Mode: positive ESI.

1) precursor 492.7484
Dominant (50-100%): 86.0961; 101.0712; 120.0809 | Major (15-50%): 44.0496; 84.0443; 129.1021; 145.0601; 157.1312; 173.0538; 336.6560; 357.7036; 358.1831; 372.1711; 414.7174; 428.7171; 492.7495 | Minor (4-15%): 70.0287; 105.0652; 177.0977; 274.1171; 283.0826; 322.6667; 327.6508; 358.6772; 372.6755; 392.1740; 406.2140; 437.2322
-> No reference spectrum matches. No formula scored well. Low-mass fragments fit 145.0601 C5H9N2O3+, 129.1021 C6H13N2O+, 120.0809 C8H10N+, 101.0712 C4H9N2O+, 86.0961 C5H12N+, 84.0443 C4H6NO+, 70.0287 C3H4NO+, 44.0496 C2H6N+.

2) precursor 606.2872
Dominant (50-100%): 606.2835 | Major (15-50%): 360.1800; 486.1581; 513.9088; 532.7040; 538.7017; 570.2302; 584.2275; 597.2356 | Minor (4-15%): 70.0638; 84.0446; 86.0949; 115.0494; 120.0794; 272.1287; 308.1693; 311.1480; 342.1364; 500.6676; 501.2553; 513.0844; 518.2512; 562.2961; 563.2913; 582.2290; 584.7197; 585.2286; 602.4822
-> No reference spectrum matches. No formula scored well. Precursor loses CO2 to 562.2961. Low-mass fragments fit 84.0446 C4H6NO+.

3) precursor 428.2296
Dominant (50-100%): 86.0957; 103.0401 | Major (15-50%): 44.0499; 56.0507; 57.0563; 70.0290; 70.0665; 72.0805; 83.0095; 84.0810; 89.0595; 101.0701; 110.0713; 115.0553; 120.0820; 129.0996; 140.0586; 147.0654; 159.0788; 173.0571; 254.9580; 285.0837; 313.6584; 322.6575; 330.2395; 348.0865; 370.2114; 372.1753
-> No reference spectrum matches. No formula scored well. Low-mass fragments fit 147.0654 C6H11O4+, 110.0713 C5H8N3+, 89.0595 C4H9O2+, 84.0810 C5H10N+, 72.0805 C4H10N+, 70.0290 C3H4NO+, 44.0499 C2H6N+.

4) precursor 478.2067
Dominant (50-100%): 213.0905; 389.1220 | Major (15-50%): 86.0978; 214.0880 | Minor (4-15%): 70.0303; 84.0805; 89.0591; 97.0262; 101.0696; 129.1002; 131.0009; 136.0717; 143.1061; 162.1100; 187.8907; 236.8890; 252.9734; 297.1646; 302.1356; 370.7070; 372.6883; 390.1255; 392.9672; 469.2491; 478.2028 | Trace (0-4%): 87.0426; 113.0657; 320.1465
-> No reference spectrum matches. No formula scored well. Low-mass fragments fit 143.1061 C8H15O2+, 84.0805 C5H10N+.

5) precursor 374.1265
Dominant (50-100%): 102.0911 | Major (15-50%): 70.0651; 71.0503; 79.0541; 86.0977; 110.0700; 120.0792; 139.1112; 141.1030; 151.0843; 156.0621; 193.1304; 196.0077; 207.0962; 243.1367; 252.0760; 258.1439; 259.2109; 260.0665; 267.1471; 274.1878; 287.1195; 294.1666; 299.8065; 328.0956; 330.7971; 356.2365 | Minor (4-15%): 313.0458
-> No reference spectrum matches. No formula scored well. Low-mass fragments fit 139.1112 C9H15O+, 102.0911 C5H12NO+, 79.0541 C6H7+, 70.0651 C4H8N+.

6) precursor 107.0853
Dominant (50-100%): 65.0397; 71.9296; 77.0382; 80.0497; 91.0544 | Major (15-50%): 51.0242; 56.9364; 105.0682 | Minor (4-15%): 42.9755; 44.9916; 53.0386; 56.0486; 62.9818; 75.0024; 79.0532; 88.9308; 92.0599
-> Best ion formula, uncertain: C8H11+. This spectrum alone may not be enough to confirm it.

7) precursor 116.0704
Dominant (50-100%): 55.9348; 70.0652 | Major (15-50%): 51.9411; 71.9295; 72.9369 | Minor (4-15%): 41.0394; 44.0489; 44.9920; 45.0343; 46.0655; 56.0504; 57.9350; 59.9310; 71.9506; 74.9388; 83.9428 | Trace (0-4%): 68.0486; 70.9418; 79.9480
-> Composition C5H10NO2+; not identified further. Some main peaks are unassigned, so the spectrum may be mixed.

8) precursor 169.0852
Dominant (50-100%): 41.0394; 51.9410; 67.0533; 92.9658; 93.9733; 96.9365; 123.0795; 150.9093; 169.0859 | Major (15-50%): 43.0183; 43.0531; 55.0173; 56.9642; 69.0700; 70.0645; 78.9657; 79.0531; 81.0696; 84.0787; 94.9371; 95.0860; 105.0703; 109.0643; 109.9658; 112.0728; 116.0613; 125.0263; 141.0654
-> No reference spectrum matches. No formula scored well. Precursor loses CH2O2 to 123.0795, C2H4O2 to 109.0643. Low-mass fragments fit 141.0654 C6H9N2O2+, 109.0643 C7H9O+, 81.0696 C6H9+, 69.0700 C5H9+, 55.0173 C3H3O+.

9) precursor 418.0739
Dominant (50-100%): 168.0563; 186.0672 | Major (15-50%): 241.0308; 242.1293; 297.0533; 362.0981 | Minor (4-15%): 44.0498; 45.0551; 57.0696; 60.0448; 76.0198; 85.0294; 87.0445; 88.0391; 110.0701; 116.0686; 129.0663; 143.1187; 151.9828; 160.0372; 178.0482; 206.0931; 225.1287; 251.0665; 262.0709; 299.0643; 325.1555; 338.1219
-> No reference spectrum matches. No formula scored well. Low-mass fragments fit 88.0391 C3H6NO2+, 57.0696 C4H9+, 44.0498 C2H6N+.

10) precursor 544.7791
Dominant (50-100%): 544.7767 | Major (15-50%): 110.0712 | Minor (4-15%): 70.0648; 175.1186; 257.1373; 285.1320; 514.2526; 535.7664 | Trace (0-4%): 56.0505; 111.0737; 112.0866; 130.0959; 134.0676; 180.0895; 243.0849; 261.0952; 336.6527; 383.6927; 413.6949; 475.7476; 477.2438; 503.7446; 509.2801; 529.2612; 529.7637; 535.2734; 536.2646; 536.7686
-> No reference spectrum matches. No formula scored well. Low-mass fragments fit 112.0866 C5H10N3+, 110.0712 C5H8N3+, 70.0648 C4H8N+.

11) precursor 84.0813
Dominant (50-100%): 56.0502 [C3H6N+ (C2H4 lost)] | Major (15-50%): 54.9369; 55.9460; 84.0811 [C5H10N+ precursor] | Minor (4-15%): 40.9709; 43.0437; 51.9394; 54.0339 [C3H4N+ (C2H6 lost)]; 55.9344; 56.9425; 57.0532; 67.0535 [C5H7+ (NH3 lost)] | Trace (0-4%): 40.0304; 55.0533; 68.0488; 80.0477; 82.0644
-> C5H10N+; most likely C5H9N as [M+H]+. No structure assigned. (p = 0.83).
Candidates for C5H9N [M+H]+, with the chance of each: 21% Pentanenitrile, CCCCC#N; 8% 1,2,3,6-Tetrahydropyridine, C1=CCNCC1; 3% Tetrahydropyridine, C1=CNCCC1; 68% something else

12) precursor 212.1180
Dominant (50-100%): 83.0603 [C4H7N2+]; 95.0611 [C5H7N2+] | Major (15-50%): 56.0504; 68.0476; 130.0639 [C9H8N+ (C4H6N2 lost)]; 144.0793; 168.0796 [C12H10N+ (CH4N2 lost)] | Minor (4-15%): 69.0443 [C3H5N2+]; 81.0336; 83.0119; 83.9283; 84.9573; 107.0599 [C6H7N2+]; 110.0580; 115.0983; 118.0665; 128.0670; 128.1402; 132.0801 [C9H10N+ (C4H4N2 lost)]; 137.0043; 137.9618; 141.0659; 149.9064; 152.8626; 153.9700; 184.1679; 194.1172 | Trace (0-4%): 184.1152
-> C13H14N3+; most likely C13H13N3 as [M+H]+. No structure assigned. (p = 0.84).

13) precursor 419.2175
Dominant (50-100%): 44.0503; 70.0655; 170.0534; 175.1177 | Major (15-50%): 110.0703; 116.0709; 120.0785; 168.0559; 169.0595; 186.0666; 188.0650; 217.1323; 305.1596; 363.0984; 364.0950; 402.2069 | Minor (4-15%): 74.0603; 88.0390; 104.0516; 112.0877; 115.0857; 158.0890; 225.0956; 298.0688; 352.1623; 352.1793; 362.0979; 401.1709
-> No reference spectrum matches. No formula scored well. Low-mass fragments fit 88.0390 C3H6NO2+, 74.0603 C3H8NO+, 70.0655 C4H8N+.

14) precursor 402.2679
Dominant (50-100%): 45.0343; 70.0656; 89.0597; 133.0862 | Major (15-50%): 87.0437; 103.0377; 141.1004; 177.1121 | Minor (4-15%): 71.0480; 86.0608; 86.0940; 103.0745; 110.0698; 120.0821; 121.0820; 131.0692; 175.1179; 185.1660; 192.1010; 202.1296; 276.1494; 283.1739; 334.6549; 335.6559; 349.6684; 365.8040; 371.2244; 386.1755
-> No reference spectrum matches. No formula scored well. Precursor loses CH5N to 371.2244. Low-mass fragments fit 89.0597 C4H9O2+, 87.0437 C4H7O2+.

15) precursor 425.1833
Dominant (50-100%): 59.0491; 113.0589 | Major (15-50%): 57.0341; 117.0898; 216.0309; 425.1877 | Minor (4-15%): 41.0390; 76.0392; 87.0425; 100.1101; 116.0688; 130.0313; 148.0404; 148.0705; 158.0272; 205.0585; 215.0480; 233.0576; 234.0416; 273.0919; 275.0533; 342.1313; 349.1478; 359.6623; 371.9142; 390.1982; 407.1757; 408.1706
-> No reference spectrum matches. No formula scored well. Low-mass fragments fit 76.0392 C2H6NO2+, 59.0491 C3H7O+, 41.0390 C3H5+.

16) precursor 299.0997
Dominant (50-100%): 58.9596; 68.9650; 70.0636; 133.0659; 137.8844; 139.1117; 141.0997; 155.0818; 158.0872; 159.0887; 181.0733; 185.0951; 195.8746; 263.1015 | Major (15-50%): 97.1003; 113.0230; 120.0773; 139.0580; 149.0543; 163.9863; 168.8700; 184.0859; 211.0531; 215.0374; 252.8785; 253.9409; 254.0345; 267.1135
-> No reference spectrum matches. No formula scored well. Low-mass fragments fit 113.0230 C5H5O3+.

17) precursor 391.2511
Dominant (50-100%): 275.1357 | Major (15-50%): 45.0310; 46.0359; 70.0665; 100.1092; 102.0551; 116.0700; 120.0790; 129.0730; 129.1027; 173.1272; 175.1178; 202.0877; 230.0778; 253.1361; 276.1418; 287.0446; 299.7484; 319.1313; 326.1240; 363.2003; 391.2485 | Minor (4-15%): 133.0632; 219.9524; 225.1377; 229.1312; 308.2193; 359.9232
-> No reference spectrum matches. No formula scored well. Low-mass fragments fit 116.0700 C5H10NO2+, 102.0551 C4H8NO2+.

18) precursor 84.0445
Dominant (50-100%): 56.0496 [C3H6N+ (CO lost)] | Major (15-50%): 41.0388 [C3H5+ (HNCO lost)]; 55.0531; 56.9434; 84.0449 [C4H6NO+ precursor] | Minor (4-15%): 42.0337 [C2H4N+ (C2H2O lost)]; 43.0428; 53.0390; 54.9369; 55.0158; 55.9311; 55.9448; 68.0486
-> Best ion formula, uncertain: C4H6NO+. This spectrum alone may not be enough to confirm it. (p = 0.84).

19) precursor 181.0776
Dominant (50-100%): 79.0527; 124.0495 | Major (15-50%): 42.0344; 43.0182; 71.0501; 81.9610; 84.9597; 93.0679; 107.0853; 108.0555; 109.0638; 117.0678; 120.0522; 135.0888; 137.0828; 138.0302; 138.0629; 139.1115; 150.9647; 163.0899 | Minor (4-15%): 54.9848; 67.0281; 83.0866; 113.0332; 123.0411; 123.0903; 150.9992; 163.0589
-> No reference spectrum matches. No formula scored well. Low-mass fragments fit 107.0853 C8H11+.

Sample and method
Organism or sample type: Homo sapiens
Mass spectrometer: 6545 Q-TOF LC/MS
Project: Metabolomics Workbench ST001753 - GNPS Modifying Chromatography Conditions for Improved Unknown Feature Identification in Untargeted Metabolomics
